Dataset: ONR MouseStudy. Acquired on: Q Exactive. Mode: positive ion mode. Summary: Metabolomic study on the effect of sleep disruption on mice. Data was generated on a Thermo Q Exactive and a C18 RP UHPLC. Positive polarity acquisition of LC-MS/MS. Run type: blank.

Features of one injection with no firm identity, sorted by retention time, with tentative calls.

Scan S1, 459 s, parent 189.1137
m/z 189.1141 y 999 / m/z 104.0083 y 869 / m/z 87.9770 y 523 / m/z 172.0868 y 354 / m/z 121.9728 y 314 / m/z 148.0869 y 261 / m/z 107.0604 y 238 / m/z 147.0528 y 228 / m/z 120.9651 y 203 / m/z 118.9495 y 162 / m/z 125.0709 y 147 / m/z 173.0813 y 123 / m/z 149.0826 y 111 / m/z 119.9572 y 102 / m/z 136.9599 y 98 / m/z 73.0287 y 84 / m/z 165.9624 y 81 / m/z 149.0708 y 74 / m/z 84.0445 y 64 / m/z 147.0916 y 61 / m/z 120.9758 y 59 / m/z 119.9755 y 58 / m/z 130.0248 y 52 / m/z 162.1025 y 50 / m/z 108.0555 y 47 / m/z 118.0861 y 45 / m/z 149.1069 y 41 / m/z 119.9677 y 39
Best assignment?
Best ion formula, uncertain: C10H13N4+. A better scan would help confirm this.

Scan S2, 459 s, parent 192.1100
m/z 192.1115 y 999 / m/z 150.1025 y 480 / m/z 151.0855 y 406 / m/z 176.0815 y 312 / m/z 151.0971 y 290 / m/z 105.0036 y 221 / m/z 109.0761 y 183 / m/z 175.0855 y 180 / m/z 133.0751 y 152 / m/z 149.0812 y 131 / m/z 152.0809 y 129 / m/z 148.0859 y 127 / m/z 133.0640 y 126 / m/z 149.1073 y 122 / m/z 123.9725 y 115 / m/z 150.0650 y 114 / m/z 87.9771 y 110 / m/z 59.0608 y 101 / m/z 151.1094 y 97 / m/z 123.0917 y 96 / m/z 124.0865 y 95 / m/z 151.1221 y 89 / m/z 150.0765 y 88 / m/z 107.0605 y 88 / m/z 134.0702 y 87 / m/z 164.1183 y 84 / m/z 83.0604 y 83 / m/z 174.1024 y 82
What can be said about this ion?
Small ions: 124.0865 C6H10N3+, 123.0917 C7H11N2+, 109.0761 C6H9N2+, 83.0604 C4H7N2+, 59.0608 C2H7N2+.

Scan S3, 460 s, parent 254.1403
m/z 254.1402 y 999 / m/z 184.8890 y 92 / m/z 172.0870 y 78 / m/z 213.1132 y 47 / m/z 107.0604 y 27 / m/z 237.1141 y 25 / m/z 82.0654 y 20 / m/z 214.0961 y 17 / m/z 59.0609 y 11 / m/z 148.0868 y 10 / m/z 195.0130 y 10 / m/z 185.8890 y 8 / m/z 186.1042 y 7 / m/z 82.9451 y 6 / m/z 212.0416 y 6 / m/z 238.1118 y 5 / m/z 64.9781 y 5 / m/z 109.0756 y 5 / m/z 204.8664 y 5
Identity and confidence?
Best ion formula, uncertain: C14H16N5+.
Peaks:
- 59.0609 = C2H7N2+
- 82.0654 = C5H8N+
- 107.0604 = C6H7N2+
- 109.0756 = C6H9N2+
- 148.0868 = C8H10N3+
- 172.0870 = C10H10N3+ (C4H6N2 lost)
- 213.1132 = C12H13N4+ (C2H3N lost)
- 237.1141 = C14H13N4+ (NH3 lost)
- 254.1402 = C14H16N5+ precursor

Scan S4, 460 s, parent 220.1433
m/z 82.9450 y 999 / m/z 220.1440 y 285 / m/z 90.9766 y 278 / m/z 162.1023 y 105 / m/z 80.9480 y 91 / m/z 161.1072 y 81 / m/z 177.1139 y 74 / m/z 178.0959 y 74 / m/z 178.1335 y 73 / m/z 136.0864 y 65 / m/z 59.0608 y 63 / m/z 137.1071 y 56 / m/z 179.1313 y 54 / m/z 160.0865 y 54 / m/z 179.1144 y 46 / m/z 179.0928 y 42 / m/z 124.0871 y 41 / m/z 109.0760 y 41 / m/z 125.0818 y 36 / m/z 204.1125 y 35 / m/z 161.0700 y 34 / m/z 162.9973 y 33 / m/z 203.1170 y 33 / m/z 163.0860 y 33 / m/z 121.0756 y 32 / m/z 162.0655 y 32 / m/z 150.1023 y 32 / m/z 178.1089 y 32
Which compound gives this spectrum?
Best ion formula, uncertain: C12H18N3O+. Another ion of the same compound would help confirm this. Some main peaks are unassigned, so the spectrum may be mixed.

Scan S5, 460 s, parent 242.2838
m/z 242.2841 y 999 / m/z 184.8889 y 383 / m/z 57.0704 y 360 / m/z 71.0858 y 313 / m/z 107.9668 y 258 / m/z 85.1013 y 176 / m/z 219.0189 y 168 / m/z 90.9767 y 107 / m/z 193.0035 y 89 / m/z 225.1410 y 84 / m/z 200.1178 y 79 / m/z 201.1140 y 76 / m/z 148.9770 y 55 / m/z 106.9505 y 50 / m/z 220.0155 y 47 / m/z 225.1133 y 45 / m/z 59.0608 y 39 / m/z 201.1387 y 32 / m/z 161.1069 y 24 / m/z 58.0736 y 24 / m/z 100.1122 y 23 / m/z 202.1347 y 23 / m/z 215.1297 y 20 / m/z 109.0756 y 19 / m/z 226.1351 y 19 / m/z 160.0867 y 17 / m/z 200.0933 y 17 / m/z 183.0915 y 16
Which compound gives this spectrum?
Ion formula C16H36N+; adduct and structure open.

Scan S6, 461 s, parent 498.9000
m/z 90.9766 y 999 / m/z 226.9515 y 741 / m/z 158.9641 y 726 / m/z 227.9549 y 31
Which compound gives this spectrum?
Likely salt cluster ion: C7H3O10F6Na6+.

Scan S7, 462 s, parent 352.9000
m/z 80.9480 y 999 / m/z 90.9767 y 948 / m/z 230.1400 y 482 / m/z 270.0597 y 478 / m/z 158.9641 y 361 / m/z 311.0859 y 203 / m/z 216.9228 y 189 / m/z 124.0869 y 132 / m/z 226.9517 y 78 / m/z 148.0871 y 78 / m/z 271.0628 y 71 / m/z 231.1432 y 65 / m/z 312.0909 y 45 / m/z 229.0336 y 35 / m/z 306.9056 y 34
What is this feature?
Likely salt cluster ion: C4H4O8ClNa6+.

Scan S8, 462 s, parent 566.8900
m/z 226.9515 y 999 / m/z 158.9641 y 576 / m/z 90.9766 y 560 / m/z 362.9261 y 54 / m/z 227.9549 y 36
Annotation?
Reads as inorganic or metal-containing ion.
